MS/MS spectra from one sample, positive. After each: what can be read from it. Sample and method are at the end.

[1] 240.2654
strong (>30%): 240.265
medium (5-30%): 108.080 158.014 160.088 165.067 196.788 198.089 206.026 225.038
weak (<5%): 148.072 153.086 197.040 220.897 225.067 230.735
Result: Best ion formula, uncertain: C16H34N+. Possibly formed in the source. It comes off at 19.5 min. Energy setting: 15.

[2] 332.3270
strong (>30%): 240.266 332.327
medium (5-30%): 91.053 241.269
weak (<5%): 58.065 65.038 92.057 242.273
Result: [M]+ of C23H42N; probably Benzyl-dimethyl-tetradecylammonium, CCCCCCCCCCCCCC[N+](C)(C)Cc1ccccc1 or a near isomer. Likely class: Benzene and substituted derivatives. This scan alone may not settle the call. It comes off at 19.5 min. Energy setting: 15.
Fragment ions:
  91.053 C7H7+
  240.266 C16H34N+ (C7H8 lost)
  332.327 C23H42N+ (precursor)
Chance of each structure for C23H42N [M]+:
  Benzyl-dimethyl-tetradecylammonium, CCCCCCCCCCCCCC[N+](C)(C)Cc1ccccc1 90%
  something else 10%

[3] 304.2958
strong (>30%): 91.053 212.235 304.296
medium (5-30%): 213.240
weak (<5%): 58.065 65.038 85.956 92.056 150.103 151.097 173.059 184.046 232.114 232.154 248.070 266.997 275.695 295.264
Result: [M]+ of C21H38N; probably Benzododecinium, CCCCCCCCCCCC[N+](C)(C)Cc1ccccc1 or a near isomer. Likely class: Benzene and substituted derivatives. This scan alone may not settle the call. It comes off at 19.5 min. Energy setting: 15.
Fragment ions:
  91.053 C7H7+
  212.235 C14H30N+ (C7H8 lost)
  304.296 C21H38N+ (precursor)
Chance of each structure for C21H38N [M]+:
  Benzododecinium, CCCCCCCCCCCC[N+](C)(C)Cc1ccccc1 90%
  something else 10%

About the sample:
Mass spectrometer: Waters SYNAPT G2-S
